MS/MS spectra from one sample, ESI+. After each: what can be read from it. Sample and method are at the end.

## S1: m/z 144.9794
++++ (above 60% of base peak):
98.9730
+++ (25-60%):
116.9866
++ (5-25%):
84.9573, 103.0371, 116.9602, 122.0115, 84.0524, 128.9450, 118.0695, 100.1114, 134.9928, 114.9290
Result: Reads as inorganic or metal-containing ion. Estimated probability 0.80. Retention 89 s.

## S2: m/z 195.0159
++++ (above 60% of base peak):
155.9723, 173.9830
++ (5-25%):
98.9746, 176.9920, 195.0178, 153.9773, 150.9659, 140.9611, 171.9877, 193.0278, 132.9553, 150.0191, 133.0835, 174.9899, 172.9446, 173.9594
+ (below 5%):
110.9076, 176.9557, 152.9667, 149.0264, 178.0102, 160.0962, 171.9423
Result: Reads as inorganic or metal-containing ion. A better scan would help confirm this. Estimated probability 0.74. Retention 90 s.

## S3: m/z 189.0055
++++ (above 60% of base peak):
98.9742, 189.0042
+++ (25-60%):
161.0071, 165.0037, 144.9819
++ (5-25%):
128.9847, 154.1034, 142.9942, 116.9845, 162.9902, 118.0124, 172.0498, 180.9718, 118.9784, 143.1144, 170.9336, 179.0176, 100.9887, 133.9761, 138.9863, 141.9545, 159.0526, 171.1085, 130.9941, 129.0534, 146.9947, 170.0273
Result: Tentative composition C6H6ClN2O3+. A better scan would help confirm this. Retention 90 s.

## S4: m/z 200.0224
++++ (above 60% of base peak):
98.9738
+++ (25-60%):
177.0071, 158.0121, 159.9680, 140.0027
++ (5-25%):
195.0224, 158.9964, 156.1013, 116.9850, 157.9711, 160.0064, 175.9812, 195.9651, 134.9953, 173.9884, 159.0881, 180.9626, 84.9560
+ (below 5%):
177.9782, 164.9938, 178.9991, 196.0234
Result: Reads as calcium adduct ion (CaC6H10NO4+). Estimated probability 0.97. Retention 91 s.

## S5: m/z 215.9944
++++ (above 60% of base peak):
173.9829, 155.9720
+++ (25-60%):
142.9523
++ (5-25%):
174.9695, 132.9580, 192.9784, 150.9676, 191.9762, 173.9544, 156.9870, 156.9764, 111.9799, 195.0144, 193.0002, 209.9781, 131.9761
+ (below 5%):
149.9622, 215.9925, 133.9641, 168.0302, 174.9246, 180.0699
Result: Reads as inorganic or metal-containing ion. Estimated probability 0.80. Retention 91 s.

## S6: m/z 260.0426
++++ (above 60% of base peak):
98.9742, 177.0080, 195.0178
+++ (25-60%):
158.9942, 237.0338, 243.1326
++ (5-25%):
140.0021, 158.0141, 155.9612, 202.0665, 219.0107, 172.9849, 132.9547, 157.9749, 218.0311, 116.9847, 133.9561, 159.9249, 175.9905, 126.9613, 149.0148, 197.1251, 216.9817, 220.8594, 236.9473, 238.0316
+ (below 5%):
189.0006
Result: Reads as calcium adduct ion (CaC8H14NO6+). Estimated probability 0.95. Retention 92 s.

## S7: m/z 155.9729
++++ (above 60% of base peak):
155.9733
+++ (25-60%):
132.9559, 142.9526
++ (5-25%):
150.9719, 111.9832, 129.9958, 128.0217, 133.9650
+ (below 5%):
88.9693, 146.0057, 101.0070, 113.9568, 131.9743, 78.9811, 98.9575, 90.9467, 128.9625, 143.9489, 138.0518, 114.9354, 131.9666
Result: Reads as inorganic or metal-containing ion. Estimated probability 0.80. Retention 93 s.

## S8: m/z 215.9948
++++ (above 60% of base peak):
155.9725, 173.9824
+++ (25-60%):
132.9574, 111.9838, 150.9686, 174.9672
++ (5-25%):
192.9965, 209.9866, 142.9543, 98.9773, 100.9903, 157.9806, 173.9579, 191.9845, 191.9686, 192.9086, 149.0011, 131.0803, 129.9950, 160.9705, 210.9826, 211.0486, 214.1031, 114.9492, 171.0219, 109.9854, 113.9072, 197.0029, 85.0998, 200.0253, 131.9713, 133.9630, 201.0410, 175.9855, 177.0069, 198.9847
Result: Reads as inorganic or metal-containing ion. Estimated probability 0.65. Retention 93 s.

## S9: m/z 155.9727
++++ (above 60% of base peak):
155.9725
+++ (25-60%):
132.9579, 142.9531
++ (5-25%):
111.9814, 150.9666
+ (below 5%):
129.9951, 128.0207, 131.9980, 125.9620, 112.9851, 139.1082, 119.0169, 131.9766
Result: Reads as inorganic or metal-containing ion. Estimated probability 0.80. Retention 95 s.

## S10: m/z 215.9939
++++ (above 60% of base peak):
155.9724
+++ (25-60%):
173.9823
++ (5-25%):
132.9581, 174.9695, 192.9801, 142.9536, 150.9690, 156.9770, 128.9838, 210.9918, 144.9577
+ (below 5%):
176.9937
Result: Reads as inorganic or metal-containing ion. Estimated probability 0.80. Retention 95 s.

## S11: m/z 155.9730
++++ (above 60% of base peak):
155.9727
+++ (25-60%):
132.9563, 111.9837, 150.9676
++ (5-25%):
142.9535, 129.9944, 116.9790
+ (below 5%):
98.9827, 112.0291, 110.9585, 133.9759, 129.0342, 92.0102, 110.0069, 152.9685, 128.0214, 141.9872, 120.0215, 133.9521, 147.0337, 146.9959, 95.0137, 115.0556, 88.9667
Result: Reads as inorganic or metal-containing ion. Estimated probability 0.80. Retention 96 s.

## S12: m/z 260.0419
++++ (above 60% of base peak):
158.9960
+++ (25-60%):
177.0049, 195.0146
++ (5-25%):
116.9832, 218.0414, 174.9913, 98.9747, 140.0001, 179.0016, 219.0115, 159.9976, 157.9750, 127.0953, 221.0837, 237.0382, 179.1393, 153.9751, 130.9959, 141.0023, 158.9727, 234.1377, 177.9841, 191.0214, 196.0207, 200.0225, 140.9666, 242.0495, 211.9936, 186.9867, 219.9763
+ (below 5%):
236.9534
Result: Reads as calcium adduct ion (CaC8H14NO6+). A better scan would help confirm this. Estimated probability 0.78. Retention 96 s.

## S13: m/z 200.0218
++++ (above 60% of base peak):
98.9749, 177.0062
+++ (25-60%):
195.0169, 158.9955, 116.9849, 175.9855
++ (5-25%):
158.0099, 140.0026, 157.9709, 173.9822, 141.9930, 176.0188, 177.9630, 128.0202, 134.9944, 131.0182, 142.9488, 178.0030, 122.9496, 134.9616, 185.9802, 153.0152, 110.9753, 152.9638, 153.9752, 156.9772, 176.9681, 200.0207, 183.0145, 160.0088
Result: Reads as calcium adduct ion (CaC6H10NO4+). Estimated probability 0.97. Retention 98 s.

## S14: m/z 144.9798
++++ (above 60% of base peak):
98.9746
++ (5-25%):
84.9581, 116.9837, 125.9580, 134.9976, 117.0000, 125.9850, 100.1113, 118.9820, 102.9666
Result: Reads as inorganic or metal-containing ion. Estimated probability 0.80. Retention 98 s.

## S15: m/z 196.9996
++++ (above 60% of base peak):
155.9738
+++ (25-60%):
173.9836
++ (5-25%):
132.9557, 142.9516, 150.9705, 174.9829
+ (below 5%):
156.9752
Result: Reads as inorganic or metal-containing ion. Estimated probability 0.80. Retention 99 s.

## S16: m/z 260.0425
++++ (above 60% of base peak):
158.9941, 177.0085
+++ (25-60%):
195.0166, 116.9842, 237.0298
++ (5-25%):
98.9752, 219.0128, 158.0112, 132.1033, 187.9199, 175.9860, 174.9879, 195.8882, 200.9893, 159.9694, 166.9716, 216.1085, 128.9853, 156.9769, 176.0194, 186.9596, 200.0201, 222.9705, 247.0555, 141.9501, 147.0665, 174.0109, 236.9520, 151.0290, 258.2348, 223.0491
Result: Reads as calcium adduct ion (CaC8H14NO6+). A better scan would help confirm this. Estimated probability 0.93. Retention 100 s.

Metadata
Sample origin: Mus musculus
MS platform: maXis
Run details: health: autism spectrum disorder model
Study: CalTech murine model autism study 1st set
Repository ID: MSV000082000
